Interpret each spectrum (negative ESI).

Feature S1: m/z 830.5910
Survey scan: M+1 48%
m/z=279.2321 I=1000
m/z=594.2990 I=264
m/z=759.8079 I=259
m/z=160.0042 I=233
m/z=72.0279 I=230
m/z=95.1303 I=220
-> Likely the lipid PC 36:2 (C44H84NO8P, [M+HCOO]-). Confidence 0.80. Observed at 11.7 min. CE 40.
Peak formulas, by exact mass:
  279.2321 = C18H31O2-

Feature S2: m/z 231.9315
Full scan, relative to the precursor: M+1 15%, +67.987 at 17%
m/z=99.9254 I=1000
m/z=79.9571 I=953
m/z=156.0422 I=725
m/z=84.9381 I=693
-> Reads as inorganic or metal-containing ion. Confidence 0.65. Observed at 11.9 min. CE 40.

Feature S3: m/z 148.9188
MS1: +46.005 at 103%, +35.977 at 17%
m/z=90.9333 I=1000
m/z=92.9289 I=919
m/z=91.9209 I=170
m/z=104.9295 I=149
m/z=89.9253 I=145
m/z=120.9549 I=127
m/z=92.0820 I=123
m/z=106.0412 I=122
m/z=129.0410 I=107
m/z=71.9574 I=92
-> Reads as inorganic or metal-containing ion. Confidence 0.80. Observed at 11.6 min. CE 40.

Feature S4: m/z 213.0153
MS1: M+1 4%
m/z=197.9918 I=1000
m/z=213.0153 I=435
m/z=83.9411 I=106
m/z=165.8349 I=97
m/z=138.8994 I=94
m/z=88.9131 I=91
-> Likely formula C7H6N2O6 ([M-H]-, ion C7H5N2O6-). Confidence 0.73. Observed at 11.7 min. CE 40.
Ranked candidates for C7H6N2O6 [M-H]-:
  2-Methoxy-4,6-dinitrophenol, COc1cc([N+](=O)[O-])cc([N+](=O)[O-])c1O, p=6%
  COc1cc([N+](=O)[O-])c(O)cc1[N+](=O)[O-] (in silico), p=4%
  none of these, p=90%

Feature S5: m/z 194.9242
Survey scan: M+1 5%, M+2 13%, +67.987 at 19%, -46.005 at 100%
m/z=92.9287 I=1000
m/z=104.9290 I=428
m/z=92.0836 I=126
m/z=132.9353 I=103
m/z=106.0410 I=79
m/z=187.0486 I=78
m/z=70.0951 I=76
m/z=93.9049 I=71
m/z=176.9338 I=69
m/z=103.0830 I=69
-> Reads as inorganic or metal-containing ion. Confidence 0.80. Observed at 11.7 min. CE 40.

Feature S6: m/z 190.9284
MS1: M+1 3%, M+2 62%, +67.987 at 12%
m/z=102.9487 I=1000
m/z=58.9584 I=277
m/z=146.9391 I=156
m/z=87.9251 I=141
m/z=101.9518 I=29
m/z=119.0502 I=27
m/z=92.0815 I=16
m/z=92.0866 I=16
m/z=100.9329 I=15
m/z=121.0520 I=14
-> Reads as inorganic or metal-containing ion. Confidence 0.80. Observed at 11.7 min. CE 40.

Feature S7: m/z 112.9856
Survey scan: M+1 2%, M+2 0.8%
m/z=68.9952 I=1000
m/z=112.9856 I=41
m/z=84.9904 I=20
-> [M-H]- of C2HF3O2, probably Trifluoroacetic acid, O=C(O)C(F)(F)F. Class: Carboxylic acids and derivatives. Confidence 0.81. Observed at 11.8 min. CE 40.
Peak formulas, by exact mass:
  112.9856 = precursor
  68.9952 = CF3- (CO2 lost)
Ranked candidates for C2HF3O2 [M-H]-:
  Trifluoroacetic acid, O=C(O)C(F)(F)F, p=81%
  none of these, p=19%

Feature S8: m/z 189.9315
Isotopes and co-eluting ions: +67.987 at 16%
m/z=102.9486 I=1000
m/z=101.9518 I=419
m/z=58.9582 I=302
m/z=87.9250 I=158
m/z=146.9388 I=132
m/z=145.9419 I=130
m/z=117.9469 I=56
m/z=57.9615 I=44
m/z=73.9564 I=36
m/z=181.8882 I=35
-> Reads as inorganic or metal-containing ion. Confidence 0.80. Observed at 11.6 min. CE 40.

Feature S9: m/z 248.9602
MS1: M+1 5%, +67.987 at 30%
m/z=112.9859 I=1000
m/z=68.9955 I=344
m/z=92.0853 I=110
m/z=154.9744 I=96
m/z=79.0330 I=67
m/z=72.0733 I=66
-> Reads as inorganic or metal-containing ion. Confidence 0.80. Observed at 11.7 min. CE 40.

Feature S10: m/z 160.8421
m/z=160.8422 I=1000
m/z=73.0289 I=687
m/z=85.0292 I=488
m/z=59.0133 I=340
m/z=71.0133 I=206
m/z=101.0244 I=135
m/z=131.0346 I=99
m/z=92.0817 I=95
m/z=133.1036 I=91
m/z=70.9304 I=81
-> No annotation. The spectrum may be mixed. Observed at 11.6 min. CE 40.

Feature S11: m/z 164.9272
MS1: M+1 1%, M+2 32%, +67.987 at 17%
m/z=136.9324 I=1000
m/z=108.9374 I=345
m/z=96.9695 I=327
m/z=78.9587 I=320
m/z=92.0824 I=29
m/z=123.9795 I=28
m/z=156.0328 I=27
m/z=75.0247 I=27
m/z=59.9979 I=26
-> Reads as inorganic or metal-containing ion. Confidence 0.80. Observed at 11.7 min. CE 40.

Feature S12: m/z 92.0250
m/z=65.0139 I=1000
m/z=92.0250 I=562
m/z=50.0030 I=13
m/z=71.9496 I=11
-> Likely formula C4H3N3 ([M-H]-, ion C4H2N3-). This scan alone may not settle the call. Confidence 0.88. The spectrum may be mixed. Observed at 11.8 min. CE 40.
Peak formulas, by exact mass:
  92.0250 = precursor
  65.0139 = C3HN2- (HCN lost)
Ranked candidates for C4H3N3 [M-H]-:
  2-(aminomethylidene)propanedinitrile, N#CC(C#N)=CN, p=15%
  none of these, p=85%

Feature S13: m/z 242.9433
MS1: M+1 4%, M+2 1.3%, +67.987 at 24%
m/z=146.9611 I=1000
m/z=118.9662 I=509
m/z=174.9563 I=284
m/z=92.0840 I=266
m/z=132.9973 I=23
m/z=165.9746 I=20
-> Reads as inorganic or metal-containing ion. Confidence 0.80. Observed at 11.9 min. CE 40.

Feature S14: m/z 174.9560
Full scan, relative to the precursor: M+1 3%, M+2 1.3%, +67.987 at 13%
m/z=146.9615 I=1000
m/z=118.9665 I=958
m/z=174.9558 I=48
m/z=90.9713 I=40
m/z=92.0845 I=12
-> Likely calcium adduct ion: CaC3H3O6-. Confidence 0.89. Observed at 11.8 min. CE 40.

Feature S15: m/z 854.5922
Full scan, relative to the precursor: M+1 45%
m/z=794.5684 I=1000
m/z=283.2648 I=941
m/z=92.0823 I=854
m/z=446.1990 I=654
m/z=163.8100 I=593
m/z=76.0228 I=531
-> Ion formula probably C47H85NO10P-. Observed at 11.9 min. CE 40.

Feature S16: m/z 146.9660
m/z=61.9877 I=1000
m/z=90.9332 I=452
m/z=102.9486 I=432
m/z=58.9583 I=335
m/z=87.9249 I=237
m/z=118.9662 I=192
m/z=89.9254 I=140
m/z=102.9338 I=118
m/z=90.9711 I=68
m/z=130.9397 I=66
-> Reads as inorganic or metal-containing ion. Confidence 0.80. The spectrum may be mixed. Observed at 11.8 min. CE 40.

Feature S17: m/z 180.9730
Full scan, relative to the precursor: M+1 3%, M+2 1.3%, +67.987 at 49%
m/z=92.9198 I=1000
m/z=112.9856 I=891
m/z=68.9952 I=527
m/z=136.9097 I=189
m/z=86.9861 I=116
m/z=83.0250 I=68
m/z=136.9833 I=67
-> Ion formula C3HF3NaO4-; adduct and structure open. Class: Carboxylic acids and derivatives. Another ion of the same compound would help confirm this. Confidence 0.92. Observed at 11.9 min. CE 40.
Peak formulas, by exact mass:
  136.9833 = C2HF3NaO2- (CO2 lost)
  112.9856 = C2F3O2- (CHNaO2 lost)
  86.9861 = CHFNaO2- (C2F2O2 lost)
  68.9952 = CF3- (C2HNaO4 lost)

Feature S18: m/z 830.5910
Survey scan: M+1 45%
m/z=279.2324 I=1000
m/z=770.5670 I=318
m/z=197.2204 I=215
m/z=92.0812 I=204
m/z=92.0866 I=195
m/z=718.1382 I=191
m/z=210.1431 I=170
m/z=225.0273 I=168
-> Likely the lipid PC 36:2 (C44H84NO8P, [M+HCOO]-). Observed at 11.9 min. CE 40.

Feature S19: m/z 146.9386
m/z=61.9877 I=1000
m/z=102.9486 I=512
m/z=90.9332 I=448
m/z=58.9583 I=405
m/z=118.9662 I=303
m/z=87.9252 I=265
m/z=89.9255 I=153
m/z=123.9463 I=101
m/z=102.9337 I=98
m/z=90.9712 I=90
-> Reads as inorganic or metal-containing ion. Confidence 0.80. The spectrum may be mixed. Observed at 11.7 min. CE 40.

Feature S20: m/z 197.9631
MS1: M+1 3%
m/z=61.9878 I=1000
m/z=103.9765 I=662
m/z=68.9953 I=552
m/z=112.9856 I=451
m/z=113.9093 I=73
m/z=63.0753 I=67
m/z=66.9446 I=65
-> Likely salt cluster ion: C2NO5F3Na-. Confidence 0.97. Observed at 11.8 min. CE 40.

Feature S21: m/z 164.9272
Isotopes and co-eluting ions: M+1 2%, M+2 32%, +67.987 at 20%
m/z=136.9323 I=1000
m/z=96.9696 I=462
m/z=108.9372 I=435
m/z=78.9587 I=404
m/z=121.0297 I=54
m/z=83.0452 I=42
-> Reads as inorganic or metal-containing ion. Confidence 0.80. Observed at 11.9 min. CE 40.

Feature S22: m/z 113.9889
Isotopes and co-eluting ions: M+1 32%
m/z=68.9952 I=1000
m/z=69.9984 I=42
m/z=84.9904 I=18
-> [M-H]- of C2HF3O2, probably Trifluoroacetic acid, O=C(O)C(F)(F)F. Class: Carboxylic acids and derivatives. What was isolated is the M+1 isotope of that ion. Confidence 0.77. Observed at 11.8 min. CE 40.

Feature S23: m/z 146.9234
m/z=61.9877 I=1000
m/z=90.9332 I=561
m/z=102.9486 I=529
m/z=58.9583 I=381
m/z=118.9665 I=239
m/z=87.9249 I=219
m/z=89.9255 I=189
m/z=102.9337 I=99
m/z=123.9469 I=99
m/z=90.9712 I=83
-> Reads as inorganic or metal-containing ion. Confidence 0.80. The spectrum may be mixed. Observed at 11.9 min. CE 40.

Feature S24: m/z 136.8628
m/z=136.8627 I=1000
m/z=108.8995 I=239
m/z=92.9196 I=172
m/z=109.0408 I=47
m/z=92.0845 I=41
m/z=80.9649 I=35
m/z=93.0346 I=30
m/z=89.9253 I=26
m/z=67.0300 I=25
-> Reads as inorganic or metal-containing ion. Confidence 0.80. Observed at 11.8 min. CE 40.

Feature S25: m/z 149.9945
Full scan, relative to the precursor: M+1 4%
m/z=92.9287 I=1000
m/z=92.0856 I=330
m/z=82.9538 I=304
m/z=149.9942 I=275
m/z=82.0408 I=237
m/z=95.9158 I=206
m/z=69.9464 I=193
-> Reads as inorganic or metal-containing ion. Confidence 0.80. Observed at 11.7 min. CE 40.

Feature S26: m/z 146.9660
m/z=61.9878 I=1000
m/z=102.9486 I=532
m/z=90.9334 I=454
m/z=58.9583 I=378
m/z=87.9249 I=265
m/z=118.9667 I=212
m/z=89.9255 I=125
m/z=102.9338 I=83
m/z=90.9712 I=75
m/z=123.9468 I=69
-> Reads as inorganic or metal-containing ion. Confidence 0.80. The spectrum may be mixed. Observed at 11.6 min. CE 40.

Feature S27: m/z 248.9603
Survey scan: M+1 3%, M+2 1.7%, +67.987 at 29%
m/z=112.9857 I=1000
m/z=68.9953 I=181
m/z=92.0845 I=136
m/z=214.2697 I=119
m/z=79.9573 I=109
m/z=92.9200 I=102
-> Reads as inorganic or metal-containing ion. This scan alone may not settle the call. Confidence 0.78. Observed at 11.8 min. CE 40.

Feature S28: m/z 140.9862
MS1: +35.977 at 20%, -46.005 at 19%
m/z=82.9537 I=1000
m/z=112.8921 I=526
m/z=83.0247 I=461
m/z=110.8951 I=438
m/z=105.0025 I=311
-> Reads as inorganic or metal-containing ion. Confidence 0.80. Observed at 11.9 min. CE 40.

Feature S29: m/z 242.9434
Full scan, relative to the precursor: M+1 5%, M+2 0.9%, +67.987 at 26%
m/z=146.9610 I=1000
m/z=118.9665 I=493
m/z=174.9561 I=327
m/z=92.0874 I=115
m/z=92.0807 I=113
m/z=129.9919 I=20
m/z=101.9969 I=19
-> Reads as inorganic or metal-containing ion. Confidence 0.80. Observed at 11.7 min. CE 40.

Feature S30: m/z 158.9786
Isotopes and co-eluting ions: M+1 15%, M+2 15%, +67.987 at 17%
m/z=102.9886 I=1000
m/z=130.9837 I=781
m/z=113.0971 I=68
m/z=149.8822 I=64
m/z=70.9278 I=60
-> Likely magnesium adduct ion: MgC3H3O6-. This scan alone may not settle the call. Confidence 0.84. Observed at 11.8 min. CE 40.

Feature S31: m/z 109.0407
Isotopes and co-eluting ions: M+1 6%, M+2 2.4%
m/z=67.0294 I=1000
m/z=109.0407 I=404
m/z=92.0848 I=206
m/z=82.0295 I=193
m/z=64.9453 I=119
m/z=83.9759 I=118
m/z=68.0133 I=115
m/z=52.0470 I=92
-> Likely formula C5H6N2O ([M-H]-, ion C5H5N2O-). This scan alone may not settle the call. Confidence 0.91. Observed at 11.9 min. CE 40.
Peak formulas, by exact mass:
  109.0407 = precursor
  82.0295 = C4H4NO- (HCN lost)
  68.0133 = C3H2NO- (C2H3N lost)
  67.0294 = C3H3N2- (C2H2O lost)
Ranked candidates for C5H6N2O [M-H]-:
  1-Acetylimidazole, CC(=O)n1ccnc1, p=27%
  none of these, p=73%

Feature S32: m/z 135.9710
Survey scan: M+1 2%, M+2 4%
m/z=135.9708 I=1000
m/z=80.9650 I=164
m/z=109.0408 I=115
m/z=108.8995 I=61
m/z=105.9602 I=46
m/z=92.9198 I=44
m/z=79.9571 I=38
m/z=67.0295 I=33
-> Likely formula C2H3NO4S ([M-H]-, ion C2H2NO4S-). Observed at 11.9 min. CE 40.

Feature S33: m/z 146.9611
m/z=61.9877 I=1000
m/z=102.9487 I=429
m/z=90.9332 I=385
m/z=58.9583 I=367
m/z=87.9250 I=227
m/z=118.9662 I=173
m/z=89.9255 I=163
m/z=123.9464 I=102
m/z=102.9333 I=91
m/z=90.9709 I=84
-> Reads as inorganic or metal-containing ion. Confidence 0.80. The spectrum may be mixed. Observed at 11.6 min. CE 40.

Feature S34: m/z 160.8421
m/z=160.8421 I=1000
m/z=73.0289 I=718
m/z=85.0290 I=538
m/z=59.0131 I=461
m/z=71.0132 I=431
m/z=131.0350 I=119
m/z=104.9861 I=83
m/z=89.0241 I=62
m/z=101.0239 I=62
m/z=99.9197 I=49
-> Unknown. The spectrum may be mixed. Observed at 11.8 min. CE 40.

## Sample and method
Source: Canis lupus familiaris
Instrument: Thermo Q Exactive Orbitrap
Study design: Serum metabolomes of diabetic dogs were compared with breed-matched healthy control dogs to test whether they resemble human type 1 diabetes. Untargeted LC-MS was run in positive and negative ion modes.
Material: serum
Sample: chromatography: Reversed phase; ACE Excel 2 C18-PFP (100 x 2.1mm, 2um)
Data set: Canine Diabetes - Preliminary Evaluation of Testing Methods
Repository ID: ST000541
